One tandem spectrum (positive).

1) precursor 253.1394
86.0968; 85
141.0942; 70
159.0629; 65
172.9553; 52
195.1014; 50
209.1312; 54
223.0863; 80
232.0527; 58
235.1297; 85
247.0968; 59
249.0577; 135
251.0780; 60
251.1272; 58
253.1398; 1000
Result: Losses from the precursor: H2O to 235.1297. Small ions: 86.0968 C5H12N+. Formula: undetermined. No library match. Retention 2.7 min.

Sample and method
Species: Homo sapiens
MS platform: maXis
Material: skin swab
Clinical group: deceased
Treatment: decomposition of donor body outdoors
Method: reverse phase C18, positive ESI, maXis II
Extract: 80% methanol
Title: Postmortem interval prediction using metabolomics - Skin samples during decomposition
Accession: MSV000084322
